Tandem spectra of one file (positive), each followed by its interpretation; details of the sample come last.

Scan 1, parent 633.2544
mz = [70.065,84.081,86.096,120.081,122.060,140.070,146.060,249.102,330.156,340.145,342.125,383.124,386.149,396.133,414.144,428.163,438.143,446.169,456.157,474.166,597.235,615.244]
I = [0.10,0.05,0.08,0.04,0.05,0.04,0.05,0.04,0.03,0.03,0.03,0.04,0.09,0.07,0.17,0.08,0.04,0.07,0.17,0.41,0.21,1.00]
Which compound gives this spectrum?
Ion C33H37N4O9+, likely [M+H]+ of C33H36N4O9; structure open. Confidence 0.83. Retention 4.4 min.
Peaks:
  70.065 C4H8N+
  84.081 C5H10N+
  86.096 C5H12N+
  122.060 C7H8NO+
  146.060 C9H8NO+
  386.149 C23H20N3O3+
  396.133 C24H18N3O3+
  414.144 C24H20N3O4+
  428.163 C30H22NO2+
  438.143 C26H20N3O4+
  446.169 C25H24N3O5+
  456.157 C28H24O6+•
  474.166 C26H24N3O6+
  597.235 C33H33N4O7+ (2 H2O lost)
  615.244 C33H35N4O8+ (H2O lost)

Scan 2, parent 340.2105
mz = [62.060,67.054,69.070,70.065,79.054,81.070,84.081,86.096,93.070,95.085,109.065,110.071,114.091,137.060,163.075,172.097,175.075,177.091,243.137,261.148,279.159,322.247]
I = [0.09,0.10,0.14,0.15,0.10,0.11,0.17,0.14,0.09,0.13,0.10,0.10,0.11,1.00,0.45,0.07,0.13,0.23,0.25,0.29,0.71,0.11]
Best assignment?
Formula candidates: C18H30NO5+ (93% of fragment height). Under C18H30NO5+: main product ions: 279.159 C16H23O4+, 261.148 C16H21O3+, 243.137 C16H19O2+, 177.091 C11H13O2+, 175.075 C11H11O2+, 172.097 C8H14NO3+, 163.075 C10H11O2+, 137.060 C8H9O2+, 109.065 C7H9O+, 95.085 C7H11+, 93.070 C7H9+, 81.070 C6H9+, 79.054 C6H7+, 69.070 C5H9+, 67.054 C5H7+. Retention 4.4 min.

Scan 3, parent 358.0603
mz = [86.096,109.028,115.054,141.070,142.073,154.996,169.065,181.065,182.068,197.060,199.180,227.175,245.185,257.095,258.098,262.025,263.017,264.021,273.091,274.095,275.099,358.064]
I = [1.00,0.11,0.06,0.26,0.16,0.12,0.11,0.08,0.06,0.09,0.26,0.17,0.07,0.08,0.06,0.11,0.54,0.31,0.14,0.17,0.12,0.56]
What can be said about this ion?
Likely metal adduct ion. Confidence 0.66. Retention 4.4 min.

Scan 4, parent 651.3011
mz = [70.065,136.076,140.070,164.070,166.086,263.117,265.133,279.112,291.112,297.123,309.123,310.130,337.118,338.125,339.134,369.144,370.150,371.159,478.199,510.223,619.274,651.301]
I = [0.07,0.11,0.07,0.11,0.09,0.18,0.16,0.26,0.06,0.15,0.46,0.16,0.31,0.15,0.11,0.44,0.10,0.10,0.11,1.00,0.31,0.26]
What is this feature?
Best ion formula, uncertain: C34H43N4O9+. Confidence 0.53. Retention 4.4 min.
Peaks:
  70.065 C4H8N+
  136.076 C8H10NO+
  140.070 C7H10NO2+
  164.070 C9H10NO2+
  166.086 C9H12NO2+
  263.117 C17H15N2O+
  265.133 C17H17N2O+
  279.112 C17H15N2O2+
  291.112 C18H15N2O2+
  297.123 C17H17N2O3+
  309.123 C18H17N2O3+
  310.130 C18H18N2O3+•
  337.118 C19H17N2O4+
  338.125 C19H18N2O4+•
  339.134 C19H19N2O4+
  369.144 C20H21N2O5+
  370.150 C17H24NO8+
  371.159 C20H23N2O5+
  478.199 C31H28NO4+
  510.223 C27H32N3O7+
  619.274 C33H39N4O8+ (CH4O lost)
  651.301 C34H43N4O9+ (precursor)

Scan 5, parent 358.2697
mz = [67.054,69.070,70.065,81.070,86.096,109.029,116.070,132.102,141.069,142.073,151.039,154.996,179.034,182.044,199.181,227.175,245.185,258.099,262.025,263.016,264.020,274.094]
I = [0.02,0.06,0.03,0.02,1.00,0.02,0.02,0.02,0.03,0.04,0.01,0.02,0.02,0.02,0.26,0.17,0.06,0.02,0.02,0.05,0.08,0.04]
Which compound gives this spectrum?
Ion C18H36N3O4+, likely [M+H]+ of C18H35N3O4; structure open. Confidence 0.98. Retention 4.4 min.
Peaks:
  69.070 C5H9+
  86.096 C5H12N+
  199.181 C11H23N2O+
  227.175 C12H23N2O2+
  245.185 C12H25N2O3+
Ranked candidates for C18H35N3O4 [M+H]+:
  Ile-Ile-Ile, CCC(C)C(N)C(=O)NC(C(=O)NC(C(=O)O)C(C)CC)C(C)CC (0.09)
  Leu-leu-leu, CC(C)CC(N)C(=O)NC(CC(C)C)C(=O)NC(CC(C)C)C(=O)O (0.08)
  Ile-Leu-Ile, CCC(C)C(N)C(=O)NC(CC(C)C)C(=O)NC(C(=O)O)C(C)CC (0.04)
  Ile-Ile-Leu, CCC(C)C(N)C(=O)NC(C(=O)NC(CC(C)C)C(=O)O)C(C)CC (0.03)
  not listed (0.76)

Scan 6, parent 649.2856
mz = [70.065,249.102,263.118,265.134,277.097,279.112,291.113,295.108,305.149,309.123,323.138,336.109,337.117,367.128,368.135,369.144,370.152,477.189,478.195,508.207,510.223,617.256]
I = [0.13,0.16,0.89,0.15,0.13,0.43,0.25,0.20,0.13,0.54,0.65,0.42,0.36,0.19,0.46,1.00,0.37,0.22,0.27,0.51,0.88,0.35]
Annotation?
By mass alone: 70.065 C4H8N+. Formula candidates: C34H41N4O9+ (95% of fragment height). Retention 4.3 min.

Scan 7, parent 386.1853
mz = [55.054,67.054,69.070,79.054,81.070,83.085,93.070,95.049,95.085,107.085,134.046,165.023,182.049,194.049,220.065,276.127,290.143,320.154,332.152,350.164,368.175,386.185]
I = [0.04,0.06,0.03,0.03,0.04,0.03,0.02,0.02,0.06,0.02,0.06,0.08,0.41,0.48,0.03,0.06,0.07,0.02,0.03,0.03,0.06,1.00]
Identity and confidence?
Neutral losses: H2O to 368.175. Formula candidates: C16H28N5O4S+ (96% of fragment height). If right, neutral C16H27N5O4S, [M+H]+. Under C16H28N5O4S+: fragment formulas: 368.175 C16H26N5O3S+, 350.164 C16H24N5O2S+, 332.152 C16H22N5OS+, 320.154 C15H22N5OS+, 290.143 C14H20N5S+, 276.127 C13H18N5S+, 194.049 C7H8N5S+, 182.049 C6H8N5S+, 165.023 C6H5N4S+, 134.046 C5H4N5+, 107.085 C8H11+, 95.085 C7H11+, 95.049 C6H7O+, 93.070 C7H9+, 83.085 C6H11+, 81.070 C6H9+, 79.054 C6H7+, 69.070 C5H9+, 67.054 C5H7+, 55.054 C4H7+. Retention 4.3 min.

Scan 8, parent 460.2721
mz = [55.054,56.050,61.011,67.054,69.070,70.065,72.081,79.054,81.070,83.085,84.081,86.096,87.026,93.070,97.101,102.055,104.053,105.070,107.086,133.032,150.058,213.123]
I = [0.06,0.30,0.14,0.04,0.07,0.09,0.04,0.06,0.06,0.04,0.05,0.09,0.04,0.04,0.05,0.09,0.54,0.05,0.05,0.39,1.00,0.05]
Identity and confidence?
Best ion formula, uncertain: C23H42NO6S+. Confidence 0.76. Retention 4.5 min.
Peaks:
  55.054 C4H7+
  56.050 C3H6N+
  61.011 C2H5S+
  67.054 C5H7+
  69.070 C5H9+
  70.065 C4H8N+
  72.081 C4H10N+
  79.054 C6H7+
  81.070 C6H9+
  83.085 C6H11+
  84.081 C5H10N+
  86.096 C5H12N+
  97.101 C7H13+
  102.055 C4H8NO2+
  104.053 C4H10NS+
  105.070 C8H9+
  107.086 C8H11+
  133.032 C5H9O2S+
  150.058 C5H12NO2S+

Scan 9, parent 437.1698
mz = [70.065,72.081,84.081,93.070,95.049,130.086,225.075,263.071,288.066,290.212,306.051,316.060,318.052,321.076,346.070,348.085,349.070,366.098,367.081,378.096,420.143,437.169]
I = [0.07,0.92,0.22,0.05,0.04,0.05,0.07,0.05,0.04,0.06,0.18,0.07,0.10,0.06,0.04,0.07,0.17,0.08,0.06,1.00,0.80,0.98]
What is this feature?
Ion C24H25N2O6+, likely [M+H]+ of C24H24N2O6; structure open. Confidence 0.86. Retention 4.4 min.
Peaks:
  70.065 C4H8N+
  72.081 C4H10N+
  84.081 C5H10N+
  93.070 C7H9+
  95.049 C6H7O+
  130.086 C6H12NO2+
  225.075 C11H13O5+
  263.071 C17H11O3+
  288.066 C18H10NO3+
  306.051 C18H10O5+•
  318.052 C19H10O5+•
  321.076 C19H13O5+
  348.085 C20H14NO5+ (C4H11NO lost)
  349.070 C20H13O6+ (C4H12N2 lost)
  378.096 C21H16NO6+ (C3H9N lost)
  420.143 C24H22NO6+ (NH3 lost)
  437.169 C24H25N2O6+ (precursor)

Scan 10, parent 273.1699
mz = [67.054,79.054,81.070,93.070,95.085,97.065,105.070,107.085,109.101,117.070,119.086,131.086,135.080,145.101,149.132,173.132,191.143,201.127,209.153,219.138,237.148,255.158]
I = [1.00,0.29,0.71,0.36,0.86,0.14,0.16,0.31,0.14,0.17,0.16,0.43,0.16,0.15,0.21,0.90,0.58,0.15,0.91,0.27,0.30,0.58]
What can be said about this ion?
Neutral losses: 2 H2O to 237.148, 3 H2O to 219.138, CH2O2 + H2O to 209.153. By mass alone: 149.132 C11H17+, 109.101 C8H13+, 107.085 C8H11+, 97.065 C6H9O+, 95.085 C7H11+, 93.070 C7H9+, 81.070 C6H9+, 79.054 C6H7+, 67.054 C5H7+. Retention 4.4 min.

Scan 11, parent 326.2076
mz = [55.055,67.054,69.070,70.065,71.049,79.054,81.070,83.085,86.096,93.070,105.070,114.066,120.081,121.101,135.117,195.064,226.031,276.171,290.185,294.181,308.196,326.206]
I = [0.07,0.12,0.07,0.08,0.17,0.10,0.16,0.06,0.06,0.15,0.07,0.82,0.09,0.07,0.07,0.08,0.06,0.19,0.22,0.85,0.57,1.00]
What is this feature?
Best ion formula, uncertain: C16H28N3O4+. This scan alone may not settle the call. Confidence 0.73. Retention 4.3 min.
Peaks:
  55.055 C4H7+
  67.054 C5H7+
  69.070 C5H9+
  70.065 C4H8N+
  71.049 C4H7O+
  79.054 C6H7+
  81.070 C6H9+
  83.085 C6H11+
  86.096 C5H12N+
  93.070 C7H9+
  105.070 C8H9+
  114.066 C4H8N3O+
  120.081 C8H10N+
  121.101 C9H13+
  135.117 C10H15+
  195.064 C10H11O4+
  276.171 C15H22N3O2+ (CH6O2 lost)
  290.185 C16H24N3O2+ (2 H2O lost)
  294.181 C15H24N3O3+ (CH4O lost)
  308.196 C16H26N3O3+ (H2O lost)
  326.206 C16H28N3O4+ (precursor)

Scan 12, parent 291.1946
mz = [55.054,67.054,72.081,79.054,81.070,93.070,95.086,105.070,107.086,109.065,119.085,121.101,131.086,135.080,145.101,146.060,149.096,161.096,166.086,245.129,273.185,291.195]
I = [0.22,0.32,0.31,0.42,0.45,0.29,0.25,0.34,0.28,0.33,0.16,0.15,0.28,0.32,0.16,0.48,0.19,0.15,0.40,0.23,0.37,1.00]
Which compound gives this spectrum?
Neutral losses: H2O to 273.185. By mass alone: 149.096 C10H13O+, 145.101 C11H13+, 135.080 C9H11O+, 131.086 C10H11+, 121.101 C9H13+, 119.085 C9H11+, 109.065 C7H9O+, 107.086 C8H11+, 105.070 C8H9+, 95.086 C7H11+, 93.070 C7H9+, 81.070 C6H9+, 79.054 C6H7+, 72.081 C4H10N+, 67.054 C5H7+, 55.054 C4H7+. Retention 4.5 min.

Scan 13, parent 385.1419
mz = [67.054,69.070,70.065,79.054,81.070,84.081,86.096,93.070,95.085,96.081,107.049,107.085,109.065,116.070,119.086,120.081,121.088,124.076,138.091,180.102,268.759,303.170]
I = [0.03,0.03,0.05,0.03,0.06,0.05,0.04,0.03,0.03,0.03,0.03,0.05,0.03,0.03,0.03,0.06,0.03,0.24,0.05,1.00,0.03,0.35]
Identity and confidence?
Formula candidates: C17H25N2O6S+ (97% of fragment height). If right, neutral C17H24N2O6S, [M+H]+. Under C17H25N2O6S+: peaks explained: 303.170 C17H23N2O3+, 180.102 C10H14NO2+, 138.091 C8H12NO+, 124.076 C7H10NO+, 120.081 C8H10N+, 107.085 C8H11+, 84.081 C5H10N+, 81.070 C6H9+, 70.065 C4H8N+. Retention 4.5 min.

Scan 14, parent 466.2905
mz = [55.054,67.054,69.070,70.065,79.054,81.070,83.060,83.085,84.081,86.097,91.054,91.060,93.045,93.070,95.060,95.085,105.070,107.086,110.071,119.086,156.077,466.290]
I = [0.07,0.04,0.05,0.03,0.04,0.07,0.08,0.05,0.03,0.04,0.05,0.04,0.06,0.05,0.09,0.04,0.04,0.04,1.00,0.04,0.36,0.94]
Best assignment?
Best ion formula, uncertain: C24H40N3O6+. Confidence 0.64. Retention 4.5 min.
Peaks:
  55.054 C4H7+
  69.070 C5H9+
  79.054 C6H7+
  81.070 C6H9+
  83.060 C4H7N2+
  83.085 C6H11+
  91.054 C7H7+
  93.045 C5H5N2+
  93.070 C7H9+
  95.060 C5H7N2+
  95.085 C7H11+
  110.071 C5H8N3+
  156.077 C6H10N3O2+
  466.290 C24H40N3O6+ (precursor)

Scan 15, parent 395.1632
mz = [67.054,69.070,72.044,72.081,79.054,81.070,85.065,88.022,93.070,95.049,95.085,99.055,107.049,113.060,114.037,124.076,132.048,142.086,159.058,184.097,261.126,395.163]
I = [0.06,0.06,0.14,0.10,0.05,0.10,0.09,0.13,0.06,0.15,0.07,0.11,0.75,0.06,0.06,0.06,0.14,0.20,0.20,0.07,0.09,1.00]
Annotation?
Best ion formula, uncertain: C19H27N2O5S+. Confidence 0.88. Retention 4.4 min.
Peaks:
  67.054 C5H7+
  69.070 C5H9+
  72.044 C3H6NO+
  72.081 C4H10N+
  79.054 C6H7+
  81.070 C6H9+
  85.065 C5H9O+
  88.022 C3H6NS+
  93.070 C7H9+
  95.049 C6H7O+
  95.085 C7H11+
  99.055 C4H7N2O+
  107.049 C7H7O+
  113.060 C6H9O2+
  114.037 C5H8NS+
  124.076 C7H10NO+
  132.048 C5H10NOS+
  142.086 C7H12NO2+
  159.058 C6H11N2OS+
  184.097 C9H14NO3+
  261.126 C11H21N2O3S+
  395.163 C19H27N2O5S+ (precursor)
Ranked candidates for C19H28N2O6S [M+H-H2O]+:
  CC(C)(CO)C(O)C(=O)NCCC(=O)NCCSC(=O)Cc1ccc(O)cc1 (in silico) (0.18)
  not listed (0.82)

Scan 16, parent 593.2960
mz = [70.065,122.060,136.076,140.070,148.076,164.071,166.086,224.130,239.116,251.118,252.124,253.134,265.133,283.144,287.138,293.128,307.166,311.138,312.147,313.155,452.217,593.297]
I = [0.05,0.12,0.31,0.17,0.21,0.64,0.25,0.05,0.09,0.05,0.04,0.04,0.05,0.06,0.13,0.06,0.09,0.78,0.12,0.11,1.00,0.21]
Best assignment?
Ion C32H41N4O7+, likely [M+H]+ of C32H40N4O7; structure open. Confidence 0.85. Retention 4.4 min.
Peaks:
  70.065 C4H8N+
  122.060 C7H8NO+
  136.076 C8H10NO+
  140.070 C7H10NO2+
  148.076 C9H10NO+
  164.071 C9H10NO2+
  166.086 C9H12NO2+
  251.118 C16H15N2O+
  253.134 C16H17N2O+
  265.133 C17H17N2O+
  283.144 C17H19N2O2+
  287.138 C16H19N2O3+
  293.128 C18H17N2O2+
  311.138 C18H19N2O3+
  312.147 C18H20N2O3+•
  313.155 C18H21N2O3+
  452.217 C25H30N3O5+
  593.297 C32H41N4O7+ (precursor)

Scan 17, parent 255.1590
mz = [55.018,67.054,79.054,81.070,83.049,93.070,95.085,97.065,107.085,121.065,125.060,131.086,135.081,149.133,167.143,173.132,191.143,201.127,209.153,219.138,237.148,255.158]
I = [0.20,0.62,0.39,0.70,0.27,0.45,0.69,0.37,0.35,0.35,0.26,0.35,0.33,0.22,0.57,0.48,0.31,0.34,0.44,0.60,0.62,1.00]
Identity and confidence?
Neutral losses: H2O to 237.148, 2 H2O to 219.138, CH2O2 to 209.153, 3 H2O to 201.127. By mass alone: 167.143 C11H19O+, 149.133 C11H17+, 135.081 C9H11O+, 125.060 C7H9O2+, 121.065 C8H9O+, 107.085 C8H11+, 97.065 C6H9O+, 95.085 C7H11+, 93.070 C7H9+, 83.049 C5H7O+, 81.070 C6H9+, 79.054 C6H7+, 67.054 C5H7+, 55.018 C3H3O+. Retention 4.4 min.

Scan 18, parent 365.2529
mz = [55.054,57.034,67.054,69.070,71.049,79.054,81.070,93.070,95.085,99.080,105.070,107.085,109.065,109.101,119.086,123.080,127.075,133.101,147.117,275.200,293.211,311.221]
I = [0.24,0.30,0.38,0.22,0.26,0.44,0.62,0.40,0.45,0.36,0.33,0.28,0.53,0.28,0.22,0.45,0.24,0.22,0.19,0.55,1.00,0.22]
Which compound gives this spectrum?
Neutral losses: 3 H2O to 311.221. By mass alone: 147.117 C11H15+, 133.101 C10H13+, 127.075 C7H11O2+, 123.080 C8H11O+, 119.086 C9H11+, 109.101 C8H13+, 109.065 C7H9O+, 107.085 C8H11+, 105.070 C8H9+, 99.080 C6H11O+, 95.085 C7H11+, 93.070 C7H9+, 81.070 C6H9+, 79.054 C6H7+, 71.049 C4H7O+, 69.070 C5H9+, 67.054 C5H7+, 57.034 C3H5O+, 55.054 C4H7+. Retention 4.5 min.

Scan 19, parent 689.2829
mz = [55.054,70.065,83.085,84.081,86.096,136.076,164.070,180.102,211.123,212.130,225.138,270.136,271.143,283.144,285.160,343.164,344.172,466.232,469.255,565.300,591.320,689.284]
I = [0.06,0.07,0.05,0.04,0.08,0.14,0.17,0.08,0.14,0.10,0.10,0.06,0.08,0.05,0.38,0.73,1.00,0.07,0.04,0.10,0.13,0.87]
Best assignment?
By mass alone: 136.076 C8H10NO+, 86.096 C5H12N+, 70.065 C4H8N+, 55.054 C4H7+. Retention 4.4 min.

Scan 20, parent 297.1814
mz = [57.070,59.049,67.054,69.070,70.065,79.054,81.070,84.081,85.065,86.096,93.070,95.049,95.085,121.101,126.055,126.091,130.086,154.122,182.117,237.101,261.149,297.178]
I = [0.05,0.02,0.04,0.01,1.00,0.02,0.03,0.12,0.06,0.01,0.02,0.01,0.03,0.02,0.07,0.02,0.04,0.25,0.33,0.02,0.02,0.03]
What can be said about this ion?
Best ion formula, uncertain: C15H25N2O4+. Confidence 0.67. Retention 4.5 min.
Peaks:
  57.070 C4H9+
  70.065 C4H8N+
  84.081 C5H10N+
  85.065 C5H9O+
  126.055 C6H8NO2+
  154.122 C9H16NO+
  182.117 C10H16NO2+
  297.178 C15H25N2O4+ (precursor)

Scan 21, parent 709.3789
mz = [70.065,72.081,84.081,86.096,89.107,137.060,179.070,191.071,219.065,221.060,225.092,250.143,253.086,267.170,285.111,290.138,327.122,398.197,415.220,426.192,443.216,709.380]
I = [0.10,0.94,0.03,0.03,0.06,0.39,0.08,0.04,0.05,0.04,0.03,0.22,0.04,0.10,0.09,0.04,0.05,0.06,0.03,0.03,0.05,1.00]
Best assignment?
By mass alone: 137.060 C8H9O2+, 89.107 C4H13N2+, 72.081 C4H10N+, 70.065 C4H8N+. Formula candidates: C38H53N4O9+ (97% of fragment height). Retention 4.4 min.

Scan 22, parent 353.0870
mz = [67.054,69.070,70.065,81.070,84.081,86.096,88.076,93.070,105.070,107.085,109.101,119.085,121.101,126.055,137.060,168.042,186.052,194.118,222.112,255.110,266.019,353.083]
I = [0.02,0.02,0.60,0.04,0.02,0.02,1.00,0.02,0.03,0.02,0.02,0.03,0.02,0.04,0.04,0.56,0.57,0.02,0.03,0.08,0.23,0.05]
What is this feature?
Likely metal adduct ion. Confidence 0.54. Retention 4.4 min.

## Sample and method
Organism or sample type: Mus musculus
Mass spectrometer: Q Exactive
Study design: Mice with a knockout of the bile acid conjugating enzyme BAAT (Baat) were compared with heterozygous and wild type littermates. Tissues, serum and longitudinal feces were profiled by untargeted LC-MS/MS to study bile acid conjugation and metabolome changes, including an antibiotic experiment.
Material: feces
Genotype: heterozygous Baat knockout
Extract: 70% methanol
Title: BAAT knockout mouse metabolome
Keywords: Mouse, bile acid, BAAT
